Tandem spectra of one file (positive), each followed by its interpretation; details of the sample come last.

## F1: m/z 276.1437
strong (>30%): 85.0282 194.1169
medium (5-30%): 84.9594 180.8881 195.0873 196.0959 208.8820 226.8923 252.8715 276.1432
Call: Ion formula probably C12H22NO6+. This spectrum alone may not be enough to confirm it.
Peak formulas, by exact mass: 276.1432: C12H22NO6+ (precursor); 196.0959: C10H14NO3+ (loss of C2H8O3); 194.1169: C11H16NO2+ (loss of CH6O4); 85.0282: C4H5O2+ (loss of C8H17NO4)
Candidates for C12H23NO7 [M+H-H2O]+, with the chance of each: CC(C)CC(NC(C=O)C(O)C(O)C(O)CO)C(=O)O (16%); something else (84%)

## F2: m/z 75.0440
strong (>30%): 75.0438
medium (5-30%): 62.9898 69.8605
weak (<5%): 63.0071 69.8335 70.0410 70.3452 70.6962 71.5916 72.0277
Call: Likely formula C3H6O2 ([M+H]+, ion C3H7O2+).

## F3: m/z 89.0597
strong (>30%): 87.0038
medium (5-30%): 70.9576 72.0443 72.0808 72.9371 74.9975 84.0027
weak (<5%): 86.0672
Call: Ion formula probably C4H9O2+. This spectrum alone may not be enough to confirm it. Much of the strong signal is not assigned to this ion.

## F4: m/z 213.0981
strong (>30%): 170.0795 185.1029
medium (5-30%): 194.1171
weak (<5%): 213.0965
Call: [M+H]+ of C8H12N4O3, probably CN(C=O)c1c(N)n(C)c(=O)n(C)c1=O. Class: Diazines.
Peak formulas, by exact mass: 213.0965: C8H13N4O3+ (precursor); 185.1029: C7H13N4O2+ (loss of CO); 170.0795: C6H10N4O2+•
Candidates for C8H12N4O3 [M+H]+, with the chance of each: CN(C=O)c1c(N)n(C)c(=O)n(C)c1=O (72%); something else (28%)

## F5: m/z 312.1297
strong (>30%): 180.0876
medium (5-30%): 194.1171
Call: Likely formula C12H17N5O5 ([M+H]+, ion C12H18N5O5+). Class: Purine nucleosides.
Peak formulas, by exact mass: 180.0876: C7H10N5O+ (loss of C5H8O4)
Candidates for C12H17N5O5 [M+H]+, with the chance of each: N2,N2-Dimethylguanosine, CN(C)c1nc2c(ncn2C2OC(CO)C(O)C2O)c(=O)[nH]1 (30%); OCCNc1ncnc2c1ncn2C1OC(CO)C(O)C1O (3%); something else (67%)

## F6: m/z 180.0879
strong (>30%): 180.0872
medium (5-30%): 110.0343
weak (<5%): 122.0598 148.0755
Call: Likely formula C7H9N5O ([M+H]+, ion C7H10N5O+).
Peak formulas, by exact mass: 180.0872: C7H10N5O+ (precursor); 110.0343: C4H4N3O+ (loss of C3H6N2)
Candidates for C7H9N5O [M+H]+, with the chance of each: CN(C)c1nc2nc[nH]c2c(=O)[nH]1 (34%); something else (66%)

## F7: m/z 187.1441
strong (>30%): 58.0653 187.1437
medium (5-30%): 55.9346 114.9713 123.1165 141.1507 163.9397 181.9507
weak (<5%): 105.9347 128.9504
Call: Ion formula probably C9H19N2O2+.
Peak formulas, by exact mass: 187.1437: C9H19N2O2+ (precursor); 58.0653: C3H8N+ (loss of C6H11NO2)
Candidates for C9H18N2O2 [M+H]+, with the chance of each: 2,2,6,6-tetramethyl-4-nitropiperidine, CC1(C)CC([N+](=O)[O-])CC(C)(C)N1 (34%); something else (66%)

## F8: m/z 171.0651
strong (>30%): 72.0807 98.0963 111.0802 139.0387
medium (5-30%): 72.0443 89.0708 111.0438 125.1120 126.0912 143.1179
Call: Ion formula probably C8H11O4+. This spectrum alone may not be enough to confirm it. Much of the strong signal is not assigned to this ion.

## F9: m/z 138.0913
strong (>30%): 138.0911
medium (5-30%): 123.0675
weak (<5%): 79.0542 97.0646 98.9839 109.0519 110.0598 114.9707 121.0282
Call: Likely formula C8H11NO ([M+H]+, ion C8H12NO+).
Peak formulas, by exact mass: 138.0911: C8H12NO+ (precursor); 123.0675: C7H9NO+•; 110.0598: C6H8NO+ (loss of C2H4); 109.0519: C6H7NO+•; 97.0646: C6H9O+ (loss of C2H3N); 79.0542: C6H7+ (loss of C2H5NO)
Candidates for C8H11NO [M+H]+, with the chance of each: 4-(ethylamino)phenol, CCNc1ccc(O)cc1 (12%); something else (88%)

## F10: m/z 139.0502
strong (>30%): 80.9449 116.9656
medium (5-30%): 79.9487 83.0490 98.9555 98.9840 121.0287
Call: Likely formula C6H6N2O2 ([M+H]+, ion C6H7N2O2+). Much of the strong signal is not assigned to this ion.
